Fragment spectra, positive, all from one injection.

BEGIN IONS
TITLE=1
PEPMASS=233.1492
74.0607 100 C3H8NO+
86.0969 55 C5H12N+
132.1018 23 C6H14NO2+
233.1493 22 precursor
187.1439 20 C9H19N2O2+ (CH2O2 lost)
56.0502 15 C3H6N+
72.0814 11 C4H10N+
215.1386 7 C10H19N2O3+ (H2O lost)
84.0449 6 C4H6NO+
58.0659 5 C3H8N+
187.0083 5
END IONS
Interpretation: Ion C10H21N2O4+, likely [M+H]+ of C10H20N2O4; structure open. Class: Carboxylic acids and derivatives. Confidence 0.97. CE 27.5.
Structure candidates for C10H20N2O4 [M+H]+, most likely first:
- 30% Threonylleucine, CC(C)CC(NC(=O)C(N)C(C)O)C(=O)O
- 10% Thr-Ile, CCC(C)C(NC(=O)C(N)C(C)O)C(=O)O
- 60% other

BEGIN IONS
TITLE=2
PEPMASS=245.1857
86.0969 100 C5H12N+
69.0706 10 C5H9+
245.1861 7 precursor
END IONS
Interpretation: Tentatively H-Leu-Ile-OH, CCC(C)C(NC(=O)C(N)CC(C)C)C(=O)O or a related isomer (C12H24N2O3, [M+H]+). Class: Carboxylic acids and derivatives. Confidence 0.52. CE 27.5.
Structure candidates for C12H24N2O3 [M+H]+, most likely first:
- 6% Isoleucylisoleucine, CCC(C)C(N)C(=O)NC(C(=O)O)C(C)CC
- 5% Leucylleucine, CC(C)CC(N)C(=O)NC(CC(C)C)C(=O)O
- 5% H-Leu-Ile-OH, CCC(C)C(NC(=O)C(N)CC(C)C)C(=O)O
- 4% H-Ile-Leu-OH, CCC(C)C(N)C(=O)NC(CC(C)C)C(=O)O
- 80% other

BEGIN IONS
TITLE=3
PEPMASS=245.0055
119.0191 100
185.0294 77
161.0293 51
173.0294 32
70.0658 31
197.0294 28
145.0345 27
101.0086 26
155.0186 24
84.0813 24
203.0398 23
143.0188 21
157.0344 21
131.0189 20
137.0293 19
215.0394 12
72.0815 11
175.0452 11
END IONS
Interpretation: No confident formula. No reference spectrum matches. CE 27.5.

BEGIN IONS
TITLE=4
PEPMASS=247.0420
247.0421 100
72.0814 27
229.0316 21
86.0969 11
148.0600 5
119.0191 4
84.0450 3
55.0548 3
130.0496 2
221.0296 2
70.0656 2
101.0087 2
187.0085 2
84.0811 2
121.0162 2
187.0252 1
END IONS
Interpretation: Losses from the precursor: H2O to 229.0316. Formula candidates: C5H15N2O5S2+ 0.38. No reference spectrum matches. CE 27.5.

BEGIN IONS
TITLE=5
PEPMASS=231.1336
72.0814 100 C4H10N+
114.0915 27 C6H12NO+
86.0969 23 C5H12N+
142.0861 9 C7H12NO2+ (C3H7NO2 lost)
216.0415 9
55.0550 8 C4H7+
69.0342 7 C4H5O+
70.0658 5 C4H8N+
84.0813 5 C5H10N+
END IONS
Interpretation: Tentative composition C10H19N2O4+. The call may need more than this one scan. Confidence 0.84. CE 27.5.

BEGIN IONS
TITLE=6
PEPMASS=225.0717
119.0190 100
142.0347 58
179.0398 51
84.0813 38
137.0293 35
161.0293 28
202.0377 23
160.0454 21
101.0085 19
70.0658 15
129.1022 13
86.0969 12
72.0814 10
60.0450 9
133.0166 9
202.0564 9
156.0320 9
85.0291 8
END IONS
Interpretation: Fragments with one fitting formula: 85.0291 C4H5O2+, 84.0813 C5H10N+, 72.0814 C4H10N+, 70.0658 C4H8N+, 60.0450 C2H6NO+. No confident formula. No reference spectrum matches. CE 27.5.

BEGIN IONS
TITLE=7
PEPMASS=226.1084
91.0547 100 C7H7+
226.1084 71 precursor
END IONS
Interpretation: Likely N-Benzyladenine, c1ccc(CNc2ncnc3nc[nH]c23)cc1 or a close isomer (C12H11N5, [M+H]+). Confidence 0.78. CE 27.5.
Structure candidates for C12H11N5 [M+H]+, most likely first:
- 30% N-Benzyladenine, c1ccc(CNc2ncnc3nc[nH]c23)cc1
- 7% 9-benzyl-6H-purin-6-amine, NC1N=C=Nc2c1ncn2Cc1ccccc1
- 63% other

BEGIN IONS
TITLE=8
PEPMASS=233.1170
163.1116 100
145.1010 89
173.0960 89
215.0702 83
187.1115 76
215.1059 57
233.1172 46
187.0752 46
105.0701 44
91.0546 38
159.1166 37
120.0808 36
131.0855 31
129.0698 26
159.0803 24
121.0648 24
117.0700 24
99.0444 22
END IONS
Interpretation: Losses from the precursor: H2O to 215.1059, CH2O2 to 187.1115, C2H6O to 187.0752, C2H4O2 to 173.0960. Fragments with one fitting formula: 159.1166 C12H15+, 145.1010 C11H13+, 131.0855 C10H11+, 129.0698 C10H9+, 117.0700 C9H9+, 105.0701 C8H9+, 99.0444 C5H7O2+, 91.0546 C7H7+. No confident formula. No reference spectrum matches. CE 27.5.

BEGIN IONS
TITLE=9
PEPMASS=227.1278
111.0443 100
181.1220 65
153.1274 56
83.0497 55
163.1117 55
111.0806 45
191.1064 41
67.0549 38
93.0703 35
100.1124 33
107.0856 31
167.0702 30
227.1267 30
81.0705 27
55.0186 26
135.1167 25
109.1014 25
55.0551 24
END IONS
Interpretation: Losses from the precursor: 2 H2O to 191.1064, CH2O2 to 181.1220, CH2O2 + H2O to 163.1117, C2H2O3 to 153.1274. Fragments with one fitting formula: 135.1167 C10H15+, 111.0806 C7H11O+, 111.0443 C6H7O2+, 109.1014 C8H13+, 107.0856 C8H11+, 93.0703 C7H9+, 83.0497 C5H7O+, 81.0705 C6H9+, 67.0549 C5H7+, 55.0551 C4H7+, 55.0186 C3H3O+. No confident formula. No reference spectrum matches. CE 27.5.

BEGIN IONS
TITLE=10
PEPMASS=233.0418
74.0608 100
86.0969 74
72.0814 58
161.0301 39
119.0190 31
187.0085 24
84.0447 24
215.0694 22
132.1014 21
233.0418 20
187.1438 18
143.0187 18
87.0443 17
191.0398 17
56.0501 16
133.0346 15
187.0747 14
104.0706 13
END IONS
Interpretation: Fragments with one fitting formula: 104.0706 C4H10NO2+, 87.0443 C4H7O2+, 84.0447 C4H6NO+, 74.0608 C3H8NO+. No confident formula. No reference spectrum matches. CE 27.5.

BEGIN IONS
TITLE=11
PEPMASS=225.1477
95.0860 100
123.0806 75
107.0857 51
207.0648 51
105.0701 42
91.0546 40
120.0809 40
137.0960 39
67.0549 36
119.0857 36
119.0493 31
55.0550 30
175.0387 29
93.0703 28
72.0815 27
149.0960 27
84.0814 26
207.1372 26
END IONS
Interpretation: Losses from the precursor: H2O to 207.1372. Fragments with one fitting formula: 123.0806 C8H11O+, 119.0857 C9H11+, 107.0857 C8H11+, 105.0701 C8H9+, 95.0860 C7H11+, 93.0703 C7H9+, 91.0546 C7H7+, 72.0815 C4H10N+, 67.0549 C5H7+, 55.0550 C4H7+. No confident formula. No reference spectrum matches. CE 27.5.

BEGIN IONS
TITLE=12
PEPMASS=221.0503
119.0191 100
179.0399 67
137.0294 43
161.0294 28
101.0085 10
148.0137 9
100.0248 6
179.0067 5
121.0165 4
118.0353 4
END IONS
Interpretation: Losses from the precursor: C2H2O to 179.0399, C2H4O2 to 161.0294. No confident formula. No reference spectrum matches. CE 27.5.

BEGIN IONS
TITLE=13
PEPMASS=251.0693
84.0449 100 C4H6NO+
70.0658 86 C4H8N+
84.0813 59 C5H10N+
122.0271 51 C3H8NO2S+
196.0090 31
130.0498 30 C5H8NO3+
72.0814 29 C4H10N+
56.0503 25 C3H6N+
104.0531 24 C4H10NS+
129.1022 22 C6H13N2O+
74.0607 21 C3H8NO+
110.0715 19
251.0694 18 precursor
228.0350 17
98.9845 17
161.0549 15 C5H9N2O4+ (C3H6OS lost)
214.0193 15
170.0604 15
END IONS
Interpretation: Tentatively gamma-Glutamylcysteine, NC(CCC(=O)NC(CS)C(=O)O)C(=O)O (C8H14N2O5S, [M+H]+). Class: Carboxylic acids and derivatives. Confidence 0.58. CE 27.5.
Structure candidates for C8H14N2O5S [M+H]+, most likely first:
- 58% gamma-Glutamylcysteine, NC(CCC(=O)NC(CS)C(=O)O)C(=O)O
- 42% other

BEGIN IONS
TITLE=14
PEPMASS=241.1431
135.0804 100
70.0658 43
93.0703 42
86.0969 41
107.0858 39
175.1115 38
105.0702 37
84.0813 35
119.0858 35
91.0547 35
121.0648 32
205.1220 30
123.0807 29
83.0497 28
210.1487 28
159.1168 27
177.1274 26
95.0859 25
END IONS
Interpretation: Losses from the precursor: 2 H2O to 205.1220, CH2O2 + H2O to 177.1274, C6H10O4 to 95.0859. Fragments with one fitting formula: 123.0807 C8H11O+, 119.0858 C9H11+, 107.0858 C8H11+, 105.0702 C8H9+, 95.0859 C7H11+, 93.0703 C7H9+, 91.0547 C7H7+, 86.0969 C5H12N+, 84.0813 C5H10N+, 83.0497 C5H7O+, 70.0658 C4H8N+. No confident formula. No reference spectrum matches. CE 27.5.

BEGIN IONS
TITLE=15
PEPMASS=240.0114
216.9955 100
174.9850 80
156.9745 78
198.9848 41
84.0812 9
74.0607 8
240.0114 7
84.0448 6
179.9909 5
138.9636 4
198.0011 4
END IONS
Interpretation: Likely inorganic or metal-containing ion. Confidence 0.80. CE 27.5.

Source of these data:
Organism listed for the study: Carica papaya
Instrument: Q Exactive
Dataset: Reference metabolome of Carica papaya, several tissues, redundant spectra removed
